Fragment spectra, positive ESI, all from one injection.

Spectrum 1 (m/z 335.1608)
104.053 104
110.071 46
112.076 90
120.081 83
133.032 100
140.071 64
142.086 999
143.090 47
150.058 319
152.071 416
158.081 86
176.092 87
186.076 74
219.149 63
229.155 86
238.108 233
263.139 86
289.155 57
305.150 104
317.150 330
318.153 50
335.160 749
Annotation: Ion formula probably C17H23N2O5+. tR 2.1 min.
Fragment ions: m/z 335.160 C17H23N2O5+ (precursor); m/z 317.150 C17H21N2O4+; m/z 305.150 C16H21N2O4+; m/z 289.155 C16H21N2O3+; m/z 263.139 C14H19N2O3+; m/z 238.108 C12H16NO4+; m/z 219.149 C13H19N2O+; m/z 186.076 C8H12NO4+; m/z 176.092 C7H14NO4+; m/z 158.081 C7H12NO3+; m/z 152.071 C8H10NO2+; m/z 142.086 C7H12NO2+; m/z 140.071 C7H10NO2+; m/z 112.076 C6H10NO+

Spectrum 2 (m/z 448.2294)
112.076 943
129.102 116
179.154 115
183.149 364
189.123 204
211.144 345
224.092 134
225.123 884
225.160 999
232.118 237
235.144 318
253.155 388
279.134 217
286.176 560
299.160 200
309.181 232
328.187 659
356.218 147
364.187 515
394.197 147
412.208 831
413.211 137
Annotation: Likely formula C19H33N3O9 ([M+H]+, ion C19H34N3O9+). tR 2.2 min.
Fragment ions: m/z 412.208 C19H30N3O7+; m/z 394.197 C19H28N3O6+; m/z 364.187 C18H26N3O5+; m/z 356.218 C17H30N3O5+; m/z 328.187 C15H26N3O5+; m/z 309.181 C16H25N2O4+; m/z 299.160 C14H23N2O5+; m/z 286.176 C13H24N3O4+; m/z 253.155 C13H21N2O3+; m/z 235.144 C13H19N2O2+; m/z 232.118 C10H18NO5+; m/z 225.160 C12H21N2O2+; m/z 225.123 C11H17N2O3+; m/z 224.092 C11H14NO4+; m/z 211.144 C11H19N2O2+; m/z 189.123 C8H17N2O3+; m/z 183.149 C10H19N2O+; m/z 179.154 C11H19N2+; m/z 112.076 C6H10NO+

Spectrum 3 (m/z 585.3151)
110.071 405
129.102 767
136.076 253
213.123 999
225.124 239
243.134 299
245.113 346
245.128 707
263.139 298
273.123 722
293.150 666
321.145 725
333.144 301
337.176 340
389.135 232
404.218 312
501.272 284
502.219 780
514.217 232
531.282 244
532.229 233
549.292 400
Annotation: By mass alone: 136.076 C8H10NO+, 110.071 C5H8N3+. Commonly read as 136.076 (tyrosine immonium), 110.071 (histidine immonium), though other structures fit. tR 2.1 min.

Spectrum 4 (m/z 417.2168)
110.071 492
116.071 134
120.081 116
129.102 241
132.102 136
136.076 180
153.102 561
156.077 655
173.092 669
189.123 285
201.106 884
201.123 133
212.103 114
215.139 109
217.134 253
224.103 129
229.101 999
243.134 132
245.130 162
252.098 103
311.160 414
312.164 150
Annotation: Likely formula C18H32N4O5S ([M+H]+, ion C18H33N4O5S+). This scan alone may not settle the call. tR 2.1 min.
Fragment ions: m/z 311.160 C15H23N2O5+; m/z 252.098 C11H14N3O4+; m/z 243.134 C11H19N2O4+; m/z 224.103 C10H14N3O3+; m/z 217.134 C13H17N2O+; m/z 215.139 C10H19N2O3+; m/z 212.103 C9H14N3O3+; m/z 201.123 C9H17N2O3+; m/z 201.106 C9H17N2OS+; m/z 189.123 C8H17N2O3+; m/z 173.092 C7H13N2O3+; m/z 156.077 C6H10N3O2+; m/z 153.102 C8H13N2O+; m/z 136.076 C8H10NO+; m/z 132.102 C6H14NO2+; m/z 116.071 C5H10NO2+; m/z 110.071 C5H8N3+

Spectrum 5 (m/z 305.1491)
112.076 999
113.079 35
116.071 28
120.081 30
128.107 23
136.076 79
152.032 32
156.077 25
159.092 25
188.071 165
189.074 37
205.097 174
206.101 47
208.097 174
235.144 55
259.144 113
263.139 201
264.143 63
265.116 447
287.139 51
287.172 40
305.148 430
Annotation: Likely formula C16H20N2O4 ([M+H]+, ion C16H21N2O4+). tR 2.1 min.
Possible structures for C16H20N2O4 [M+H]+ (probability): CC(=O)N1CCCC1C(=O)NC(Cc1ccccc1)C(=O)O 0.22; not listed 0.78
Fragment ions: m/z 305.148 C16H21N2O4+ (precursor); m/z 287.139 C16H19N2O3+; m/z 263.139 C14H19N2O3+; m/z 259.144 C15H19N2O2+; m/z 235.144 C13H19N2O2+; m/z 208.097 C11H14NO3+; m/z 205.097 C11H13N2O2+; m/z 188.071 C11H10NO2+; m/z 136.076 C8H10NO+; m/z 112.076 C6H10NO+

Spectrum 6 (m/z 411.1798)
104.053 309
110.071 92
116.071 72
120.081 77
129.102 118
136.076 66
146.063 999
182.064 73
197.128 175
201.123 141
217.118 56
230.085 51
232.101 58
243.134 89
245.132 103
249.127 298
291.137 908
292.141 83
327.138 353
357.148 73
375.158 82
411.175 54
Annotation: Likely formula C16H30N2O8S ([M+H]+, ion C16H31N2O8S+). tR 2.1 min.
Fragment ions: m/z 375.158 C16H27N2O6S+; m/z 357.148 C16H25N2O5S+; m/z 327.138 C15H23N2O4S+; m/z 291.137 C12H23N2O4S+; m/z 249.127 C10H21N2O3S+; m/z 245.132 C11H21N2O2S+; m/z 243.134 C11H19N2O4+; m/z 232.101 C10H18NO3S+; m/z 230.085 C10H16NO3S+; m/z 217.118 C9H17N2O4+; m/z 201.123 C9H17N2O3+; m/z 197.128 C10H17N2O2+; m/z 182.064 C9H12NOS+; m/z 146.063 C6H12NOS+; m/z 136.076 C8H10NO+; m/z 116.071 C5H10NO2+; m/z 104.053 C4H10NS+

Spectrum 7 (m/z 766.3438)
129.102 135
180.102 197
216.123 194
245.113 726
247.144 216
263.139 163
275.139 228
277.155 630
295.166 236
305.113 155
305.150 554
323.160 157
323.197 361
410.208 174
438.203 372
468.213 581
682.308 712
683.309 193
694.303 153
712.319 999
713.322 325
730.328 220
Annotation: No annotation. tR 2.1 min.

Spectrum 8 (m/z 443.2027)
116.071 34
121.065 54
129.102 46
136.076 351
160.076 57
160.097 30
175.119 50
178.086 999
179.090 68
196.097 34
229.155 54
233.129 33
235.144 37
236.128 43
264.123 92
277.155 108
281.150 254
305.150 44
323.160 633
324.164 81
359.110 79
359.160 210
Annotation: Likely formula C20H30N2O9 ([M+H]+, ion C20H31N2O9+). tR 2.1 min.
Fragment ions: m/z 359.160 C19H23N2O5+; m/z 359.110 C14H19N2O9+; m/z 323.160 C16H23N2O5+; m/z 305.150 C16H21N2O4+; m/z 281.150 C14H21N2O4+; m/z 277.155 C15H21N2O3+; m/z 264.123 C14H18NO4+; m/z 236.128 C13H18NO3+; m/z 229.155 C11H21N2O3+; m/z 178.086 C10H12NO2+; m/z 160.076 C10H10NO+; m/z 136.076 C8H10NO+; m/z 121.065 C8H9O+

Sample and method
Species: Filimonas sp. YR581
Mass spectrometer: Q Exactive
Study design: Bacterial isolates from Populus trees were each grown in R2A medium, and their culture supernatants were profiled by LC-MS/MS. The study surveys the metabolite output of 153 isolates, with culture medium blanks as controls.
Sample: medium: R2A; method: C18 reverse phase, positive mode, Q Exactive; extract: methanol-water (1:1); strain: Filimonas sp. YR581; material: culture supernatant
Project: Populus trees 153 microbial isolates
